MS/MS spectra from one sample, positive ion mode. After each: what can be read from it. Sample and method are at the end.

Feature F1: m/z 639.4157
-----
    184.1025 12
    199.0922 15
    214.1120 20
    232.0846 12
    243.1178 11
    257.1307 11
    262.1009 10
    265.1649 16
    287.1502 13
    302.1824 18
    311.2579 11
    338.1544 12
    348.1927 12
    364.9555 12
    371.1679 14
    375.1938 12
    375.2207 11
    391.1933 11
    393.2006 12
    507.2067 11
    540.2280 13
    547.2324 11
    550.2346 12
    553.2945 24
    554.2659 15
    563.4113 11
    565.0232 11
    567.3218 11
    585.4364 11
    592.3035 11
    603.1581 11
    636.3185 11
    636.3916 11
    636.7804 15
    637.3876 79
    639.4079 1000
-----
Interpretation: Tentative composition C33H60NaO10+. Another ion of the same compound would help confirm this. Eluted at 6.1 min.

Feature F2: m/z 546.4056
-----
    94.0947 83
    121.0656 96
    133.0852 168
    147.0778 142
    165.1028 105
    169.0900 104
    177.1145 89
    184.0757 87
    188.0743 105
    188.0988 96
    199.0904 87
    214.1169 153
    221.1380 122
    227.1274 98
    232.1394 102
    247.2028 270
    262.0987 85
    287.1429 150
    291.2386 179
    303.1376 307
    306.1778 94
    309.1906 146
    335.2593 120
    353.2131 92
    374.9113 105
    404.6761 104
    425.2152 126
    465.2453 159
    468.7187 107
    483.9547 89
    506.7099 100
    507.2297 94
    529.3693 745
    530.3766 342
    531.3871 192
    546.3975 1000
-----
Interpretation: Tentative composition C29H56NO8+. This scan alone may not settle the call. Eluted at 6.4 min.

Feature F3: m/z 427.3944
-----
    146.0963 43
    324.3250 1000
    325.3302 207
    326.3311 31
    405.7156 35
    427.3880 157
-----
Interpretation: Tentative composition C25H51N2O3+. This scan alone may not settle the call. Eluted at 6.4 min.
Fragment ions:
  146.0963 C10H12N+
  324.3250 C21H42NO+
  427.3880 precursor
Structure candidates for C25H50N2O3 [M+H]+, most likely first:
  carboxymethyl-dimethyl-[3-(octadecanoylamino)propyl]azanium, CCCCCCCCCCCCCCCCCC(=O)NCCC[N+](C)(C)CC(=O)[O-], p=0.42
  CC(C)CCCCCCCCCCCCCCC(=O)NCCC[N+](C)(C)CC(=O)[O-], p=0.03
  not listed, p=0.55

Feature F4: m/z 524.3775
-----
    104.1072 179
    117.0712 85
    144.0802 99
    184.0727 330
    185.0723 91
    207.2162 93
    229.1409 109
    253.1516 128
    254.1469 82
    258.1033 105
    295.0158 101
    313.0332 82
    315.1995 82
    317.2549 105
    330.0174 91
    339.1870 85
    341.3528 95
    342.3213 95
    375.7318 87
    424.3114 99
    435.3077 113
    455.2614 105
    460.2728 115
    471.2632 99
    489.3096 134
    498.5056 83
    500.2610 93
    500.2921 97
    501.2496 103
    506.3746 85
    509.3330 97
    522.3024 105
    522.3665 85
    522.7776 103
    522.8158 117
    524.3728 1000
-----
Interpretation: Tentative composition C26H55NO7P+. This scan alone may not settle the call. Eluted at 6.5 min.

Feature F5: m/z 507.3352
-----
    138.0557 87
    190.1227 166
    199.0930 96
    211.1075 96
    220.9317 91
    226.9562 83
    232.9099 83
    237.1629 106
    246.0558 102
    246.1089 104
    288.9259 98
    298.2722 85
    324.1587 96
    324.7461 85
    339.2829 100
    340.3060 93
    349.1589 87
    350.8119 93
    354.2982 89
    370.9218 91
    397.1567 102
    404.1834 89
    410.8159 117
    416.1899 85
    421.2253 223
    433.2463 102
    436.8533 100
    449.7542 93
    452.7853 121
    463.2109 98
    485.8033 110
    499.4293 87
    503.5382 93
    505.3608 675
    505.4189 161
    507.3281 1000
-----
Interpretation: Tentative composition C27H48NaO7+. Another ion of the same compound would help confirm this. Much of the strong signal is not assigned to this ion. Eluted at 6.9 min.

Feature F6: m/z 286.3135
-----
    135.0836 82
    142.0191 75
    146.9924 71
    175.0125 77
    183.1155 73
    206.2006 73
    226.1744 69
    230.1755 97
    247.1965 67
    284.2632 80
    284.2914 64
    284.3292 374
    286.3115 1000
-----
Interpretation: Tentative composition C18H40NO+. This scan alone may not settle the call. Eluted at 7.3 min.

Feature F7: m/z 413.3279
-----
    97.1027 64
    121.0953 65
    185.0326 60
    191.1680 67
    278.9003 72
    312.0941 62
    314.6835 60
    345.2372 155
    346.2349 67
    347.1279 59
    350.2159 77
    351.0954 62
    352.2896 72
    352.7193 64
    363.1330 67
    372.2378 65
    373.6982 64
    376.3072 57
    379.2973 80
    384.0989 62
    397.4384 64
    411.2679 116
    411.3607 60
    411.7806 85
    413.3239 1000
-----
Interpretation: Tentative composition C22H46NaO5+. Another ion of the same compound would help confirm this. Eluted at 8.2 min.

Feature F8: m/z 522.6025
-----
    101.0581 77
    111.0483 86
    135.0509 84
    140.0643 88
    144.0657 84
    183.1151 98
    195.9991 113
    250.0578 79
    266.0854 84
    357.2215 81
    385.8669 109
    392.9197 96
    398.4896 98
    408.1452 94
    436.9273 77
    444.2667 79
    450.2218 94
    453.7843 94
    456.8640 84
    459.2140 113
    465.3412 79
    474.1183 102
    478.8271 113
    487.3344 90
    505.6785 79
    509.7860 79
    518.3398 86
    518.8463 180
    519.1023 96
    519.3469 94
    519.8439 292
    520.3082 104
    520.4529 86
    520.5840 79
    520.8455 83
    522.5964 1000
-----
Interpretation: Tentative composition C36H76N+. This scan alone may not settle the call. Eluted at 8.7 min.

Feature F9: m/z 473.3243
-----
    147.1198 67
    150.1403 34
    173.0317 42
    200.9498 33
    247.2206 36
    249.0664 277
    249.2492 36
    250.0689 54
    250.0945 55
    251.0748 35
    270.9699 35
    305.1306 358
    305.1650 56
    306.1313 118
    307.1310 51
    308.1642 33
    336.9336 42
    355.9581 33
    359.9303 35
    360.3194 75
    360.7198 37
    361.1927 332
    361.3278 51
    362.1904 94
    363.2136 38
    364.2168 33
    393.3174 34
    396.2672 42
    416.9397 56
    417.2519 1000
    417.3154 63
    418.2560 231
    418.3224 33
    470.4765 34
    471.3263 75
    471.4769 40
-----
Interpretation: Likely formula C29H45O3P ([M+H]+, ion C29H46O3P+). Class: Benzene and substituted derivatives. Eluted at 10.1 min.
Fragment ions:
  249.0664 C13H14O3P+
  305.1306 C17H22O3P+
  361.1927 C21H30O3P+
  417.2519 C25H38O3P+ (loss of C4H8)
Structure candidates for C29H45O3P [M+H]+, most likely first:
  CC(C)(C)c1ccc(OP(C)(=O)Oc2ccc(C(C)(C)C)cc2C(C)(C)C)c(C(C)(C)C)c1, p=0.25
  bis(2,4-ditert-butylphenyl) methyl phosphite, COP(Oc1ccc(C(C)(C)C)cc1C(C)(C)C)Oc1ccc(C(C)(C)C)cc1C(C)(C)C, p=0.14
  Cc1cc(C(C)(C)C)c(OP(O)Oc2ccc(C(C)(C)C)cc2C(C)(C)C)c(C(C)(C)C)c1, p=0.11
  not listed, p=0.50

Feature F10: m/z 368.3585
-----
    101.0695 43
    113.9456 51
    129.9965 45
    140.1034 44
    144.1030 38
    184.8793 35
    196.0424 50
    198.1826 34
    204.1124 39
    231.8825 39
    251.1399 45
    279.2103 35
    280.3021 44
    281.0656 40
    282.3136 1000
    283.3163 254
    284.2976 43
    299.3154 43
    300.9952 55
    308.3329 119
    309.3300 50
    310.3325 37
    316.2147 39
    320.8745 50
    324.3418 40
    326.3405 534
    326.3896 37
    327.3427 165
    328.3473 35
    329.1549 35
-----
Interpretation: Tentative composition C23H46NO2+. Eluted at 11.2 min.
Fragment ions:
  280.3021 C19H38N+ (loss of C4H8O2)
  282.3136 C19H40N+ (loss of C4H6O2)
  284.2976 C18H38NO+ (loss of C5H8O)
  308.3329 C21H42N+ (loss of C2H4O2)
  326.3405 C21H44NO+ (loss of C2H2O)

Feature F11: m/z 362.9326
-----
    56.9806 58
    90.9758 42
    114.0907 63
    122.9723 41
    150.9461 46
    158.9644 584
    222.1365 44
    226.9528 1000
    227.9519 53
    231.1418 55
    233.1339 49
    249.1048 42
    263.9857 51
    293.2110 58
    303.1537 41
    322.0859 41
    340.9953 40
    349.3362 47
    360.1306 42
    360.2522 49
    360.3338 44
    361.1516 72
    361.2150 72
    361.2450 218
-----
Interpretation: Likely inorganic or metal-containing ion. Eluted at 11.3 min.

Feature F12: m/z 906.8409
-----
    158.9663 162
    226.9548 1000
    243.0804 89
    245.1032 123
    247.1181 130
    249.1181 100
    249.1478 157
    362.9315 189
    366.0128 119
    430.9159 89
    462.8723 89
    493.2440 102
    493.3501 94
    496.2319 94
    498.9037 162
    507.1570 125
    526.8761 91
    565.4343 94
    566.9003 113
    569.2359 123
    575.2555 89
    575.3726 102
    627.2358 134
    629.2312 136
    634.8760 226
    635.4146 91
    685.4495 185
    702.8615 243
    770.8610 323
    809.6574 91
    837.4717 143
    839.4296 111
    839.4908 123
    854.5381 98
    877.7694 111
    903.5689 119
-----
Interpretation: Tentative composition C57H112NO6+. This scan alone may not settle the call. Much of the strong signal is not assigned to this ion. Eluted at 12.0 min.

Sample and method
Organism: Cyanobacteria
Mass spectrometer: maXis
Study design: A library of chromatographic fractions from cyanobacteria collections was profiled by LC-MS/MS for molecular networking and natural product discovery. Runs are plate-well fractions plus DMSO and solvent blanks; no treatment comparison is designed.
Preparation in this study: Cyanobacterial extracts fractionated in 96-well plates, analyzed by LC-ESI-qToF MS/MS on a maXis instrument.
Sample metadata: method: LC-ESI-qToF MS/MS, maXis
Project: Cyanobacteria
Repository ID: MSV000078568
